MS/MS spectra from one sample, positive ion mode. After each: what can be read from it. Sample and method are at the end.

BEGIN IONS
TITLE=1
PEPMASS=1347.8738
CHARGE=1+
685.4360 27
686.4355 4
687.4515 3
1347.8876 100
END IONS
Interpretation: Composition C84H126NaO8P2+; not identified further. Another ion of the same compound would help confirm this. Retention time: 3.8 min.

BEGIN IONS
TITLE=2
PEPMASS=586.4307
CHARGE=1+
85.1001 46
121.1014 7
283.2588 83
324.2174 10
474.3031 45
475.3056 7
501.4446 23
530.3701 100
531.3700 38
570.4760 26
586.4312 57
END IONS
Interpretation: Tentative composition C36H61NO3P+. A better scan would help confirm this. Retention time: 3.6 min.

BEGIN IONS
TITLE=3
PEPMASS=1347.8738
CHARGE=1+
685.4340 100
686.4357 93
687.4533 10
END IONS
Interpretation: Composition C84H126NaO8P2+; not identified further. Another ion of the same compound would help confirm this. Some main peaks are unassigned, so the spectrum may be mixed. Retention time: 3.8 min.

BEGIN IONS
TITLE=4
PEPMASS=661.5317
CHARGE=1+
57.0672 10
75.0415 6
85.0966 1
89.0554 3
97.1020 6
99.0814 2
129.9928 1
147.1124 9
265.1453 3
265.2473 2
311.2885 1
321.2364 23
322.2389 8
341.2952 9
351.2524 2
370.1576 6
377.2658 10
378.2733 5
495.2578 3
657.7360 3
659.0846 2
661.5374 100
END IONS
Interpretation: Tentative composition C39H74NaO6+. A better scan would help confirm this. Retention time: 3.7 min.
Annotated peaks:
m/z 97.1020 C7H13+
m/z 99.0814 C6H11O+
m/z 265.1453 C15H21O4+
m/z 265.2473 C16H34NaO+
m/z 321.2364 C18H34NaO3+
m/z 377.2658 C21H38NaO4+
m/z 661.5374 C39H74NaO6+ (precursor)

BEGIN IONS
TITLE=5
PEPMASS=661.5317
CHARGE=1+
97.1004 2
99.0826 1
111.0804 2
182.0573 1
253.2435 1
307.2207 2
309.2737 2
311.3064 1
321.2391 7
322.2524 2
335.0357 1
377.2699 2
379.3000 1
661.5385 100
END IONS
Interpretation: Tentative composition C39H74NaO6+. A better scan would help confirm this. Retention time: 3.6 min.
Annotated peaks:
m/z 97.1004 C7H13+
m/z 111.0804 C7H11O+
m/z 307.2207 C17H32NaO3+
m/z 309.2737 C18H38NaO2+
m/z 661.5385 C39H74NaO6+ (precursor)

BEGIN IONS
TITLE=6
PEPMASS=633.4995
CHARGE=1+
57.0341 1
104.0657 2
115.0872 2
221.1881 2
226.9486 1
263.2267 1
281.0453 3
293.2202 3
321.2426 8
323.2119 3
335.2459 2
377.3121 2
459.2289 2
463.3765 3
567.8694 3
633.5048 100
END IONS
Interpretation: By mass alone: 115.0872 C5H11N2O+, 57.0341 C3H5O+. Retention time: 3.6 min.

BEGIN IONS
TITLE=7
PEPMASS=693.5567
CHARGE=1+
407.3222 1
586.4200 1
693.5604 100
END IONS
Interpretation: Tentative composition C40H78NaO7+. A better scan would help confirm this. Retention time: 3.6 min.

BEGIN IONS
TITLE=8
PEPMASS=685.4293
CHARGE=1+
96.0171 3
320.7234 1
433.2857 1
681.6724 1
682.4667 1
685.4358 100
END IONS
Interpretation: Tentative composition C42H63NaO4P+. Another ion of the same compound would help confirm this. Retention time: 3.8 min.

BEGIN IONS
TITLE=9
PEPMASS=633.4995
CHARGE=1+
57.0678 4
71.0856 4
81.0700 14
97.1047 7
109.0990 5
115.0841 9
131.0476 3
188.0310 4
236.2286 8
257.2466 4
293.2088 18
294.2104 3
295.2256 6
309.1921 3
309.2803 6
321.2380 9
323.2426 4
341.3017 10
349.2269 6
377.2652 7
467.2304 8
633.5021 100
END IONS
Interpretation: By mass alone: 81.0700 C6H9+, 71.0856 C5H11+. Retention time: 3.6 min.

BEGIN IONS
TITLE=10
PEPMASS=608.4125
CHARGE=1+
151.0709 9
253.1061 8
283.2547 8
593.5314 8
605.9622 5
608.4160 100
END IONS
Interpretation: Tentative composition C36H60NNaO3P+. Another ion of the same compound would help confirm this. Retention time: 3.6 min.

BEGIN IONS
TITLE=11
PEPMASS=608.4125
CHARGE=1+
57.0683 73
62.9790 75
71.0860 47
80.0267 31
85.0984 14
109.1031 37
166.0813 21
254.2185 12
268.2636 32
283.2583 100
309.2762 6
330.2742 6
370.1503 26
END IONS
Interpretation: Tentative composition C36H60NNaO3P+. Another ion of the same compound would help confirm this. Retention time: 3.6 min.

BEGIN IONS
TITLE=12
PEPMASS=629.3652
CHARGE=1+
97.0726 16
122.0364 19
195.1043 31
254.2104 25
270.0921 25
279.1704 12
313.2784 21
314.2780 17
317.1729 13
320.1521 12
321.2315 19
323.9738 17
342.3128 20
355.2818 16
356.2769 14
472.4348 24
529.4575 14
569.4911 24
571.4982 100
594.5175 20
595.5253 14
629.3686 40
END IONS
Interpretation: Tentative composition C38H55NaO4P+. Another ion of the same compound would help confirm this. Retention time: 3.5 min.

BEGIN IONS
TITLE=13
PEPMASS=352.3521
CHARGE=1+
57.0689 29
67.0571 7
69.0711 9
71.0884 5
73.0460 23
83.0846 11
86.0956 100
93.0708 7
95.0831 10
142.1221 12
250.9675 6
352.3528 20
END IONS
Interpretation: C23H46NO+; most likely C23H45NO as [M+H]+. No structure assigned. Likely class: Piperidines. A better scan would help confirm this. Retention time: 3.5 min.
Structure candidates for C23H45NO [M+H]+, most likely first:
1-piperidin-1-yloctadecan-1-one, CCCCCCCCCCCCCCCCCC(=O)N1CCCCC1 (in silico) 0.10
other 0.90
Annotated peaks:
m/z 57.0689 C4H9+
m/z 69.0711 C5H9+
m/z 83.0846 C6H11+
m/z 86.0956 C5H12N+
m/z 93.0708 C7H9+
m/z 142.1221 C8H16NO+
m/z 352.3528 C23H46NO+ (precursor)

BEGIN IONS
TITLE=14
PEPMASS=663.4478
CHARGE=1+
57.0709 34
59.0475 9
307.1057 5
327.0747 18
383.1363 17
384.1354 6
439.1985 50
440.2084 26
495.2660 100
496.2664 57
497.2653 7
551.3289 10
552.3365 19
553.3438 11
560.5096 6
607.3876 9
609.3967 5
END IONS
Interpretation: Likely Tris(2,4-di-tert-butylphenyl)phosphate, CC(C)(C)c1ccc(OP(=O)(Oc2ccc(C(C)(C)C)cc2C(C)(C)C)Oc2ccc(C(C)(C)C)cc2C(C)(C)C)c(C(C)(C)C)c1 (C42H63O4P, [M+H]+). Likely class: Organic phosphoric acids and derivatives. Retention time: 3.8 min.
Structure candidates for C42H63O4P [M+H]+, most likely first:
Tris(2,4-di-tert-butylphenyl)phosphate, CC(C)(C)c1ccc(OP(=O)(Oc2ccc(C(C)(C)C)cc2C(C)(C)C)Oc2ccc(C(C)(C)C)cc2C(C)(C)C)c(C(C)(C)C)c1 0.80
other 0.20
Annotated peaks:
m/z 57.0709 C4H9+ (piece *C(C)(C)C)
m/z 59.0475 C3H7O+
m/z 307.1057 C16H20O4P+
m/z 327.0747 C18H16O4P+
m/z 383.1363 C22H24O4P+
m/z 439.1985 C26H32O4P+
m/z 495.2660 C30H40O4P+
m/z 551.3289 C34H48O4P+
m/z 553.3438 C34H50O4P+
m/z 607.3876 C38H56O4P+ (loss of C4H8)

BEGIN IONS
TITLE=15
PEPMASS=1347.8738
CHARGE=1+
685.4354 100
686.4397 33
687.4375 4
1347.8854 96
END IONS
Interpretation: Composition C84H126NaO8P2+; not identified further. Another ion of the same compound would help confirm this. Some main peaks are unassigned, so the spectrum may be mixed. Retention time: 3.8 min.

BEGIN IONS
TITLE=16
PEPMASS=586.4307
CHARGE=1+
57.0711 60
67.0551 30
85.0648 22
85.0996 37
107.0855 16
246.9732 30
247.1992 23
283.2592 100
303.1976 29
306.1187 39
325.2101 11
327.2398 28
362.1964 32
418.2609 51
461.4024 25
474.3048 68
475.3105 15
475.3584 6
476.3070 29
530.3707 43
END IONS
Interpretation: Tentative composition C36H61NO3P+. A better scan would help confirm this. Retention time: 3.6 min.

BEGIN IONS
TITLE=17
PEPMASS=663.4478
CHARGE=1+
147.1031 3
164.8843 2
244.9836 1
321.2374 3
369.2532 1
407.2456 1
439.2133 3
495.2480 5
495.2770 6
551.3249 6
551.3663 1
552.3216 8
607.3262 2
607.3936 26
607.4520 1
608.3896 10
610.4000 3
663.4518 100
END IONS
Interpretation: Tentatively Tris(2,4-di-tert-butylphenyl)phosphate, CC(C)(C)c1ccc(OP(=O)(Oc2ccc(C(C)(C)C)cc2C(C)(C)C)Oc2ccc(C(C)(C)C)cc2C(C)(C)C)c(C(C)(C)C)c1 or a related isomer (C42H63O4P, [M+H]+). Retention time: 3.8 min.

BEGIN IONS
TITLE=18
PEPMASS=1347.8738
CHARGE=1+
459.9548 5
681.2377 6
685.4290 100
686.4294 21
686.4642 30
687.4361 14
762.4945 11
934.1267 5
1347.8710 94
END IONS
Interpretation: Composition C84H126NaO8P2+; not identified further. Another ion of the same compound would help confirm this. Some main peaks are unassigned, so the spectrum may be mixed. Retention time: 3.8 min.

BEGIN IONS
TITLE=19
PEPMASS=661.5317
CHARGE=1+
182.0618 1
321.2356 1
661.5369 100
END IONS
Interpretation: Tentative composition C39H74NaO6+. A better scan would help confirm this. Retention time: 3.7 min.

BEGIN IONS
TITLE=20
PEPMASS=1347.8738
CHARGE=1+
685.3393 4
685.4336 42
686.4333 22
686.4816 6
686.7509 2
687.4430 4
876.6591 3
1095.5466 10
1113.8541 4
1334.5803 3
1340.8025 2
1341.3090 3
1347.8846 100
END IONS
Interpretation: Composition C84H126NaO8P2+; not identified further. Another ion of the same compound would help confirm this. Retention time: 3.8 min.

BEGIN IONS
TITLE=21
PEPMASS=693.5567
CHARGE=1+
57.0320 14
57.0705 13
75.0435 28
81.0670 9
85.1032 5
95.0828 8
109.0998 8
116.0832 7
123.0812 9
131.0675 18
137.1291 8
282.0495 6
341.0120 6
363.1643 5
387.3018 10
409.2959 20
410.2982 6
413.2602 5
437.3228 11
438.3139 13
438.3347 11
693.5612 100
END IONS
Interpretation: Tentative composition C40H78NaO7+. A better scan would help confirm this. Retention time: 3.6 min.

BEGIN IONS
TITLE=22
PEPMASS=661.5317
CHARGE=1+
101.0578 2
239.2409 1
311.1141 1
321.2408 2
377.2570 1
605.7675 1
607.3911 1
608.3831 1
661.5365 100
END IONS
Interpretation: Tentative composition C39H74NaO6+. A better scan would help confirm this. Retention time: 3.7 min.

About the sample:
Species: Antarctic bacteria
MS platform: Agilent QTOF
This injection: medium: SBD; treatment: sodium nitroprusside (SNP)
Study: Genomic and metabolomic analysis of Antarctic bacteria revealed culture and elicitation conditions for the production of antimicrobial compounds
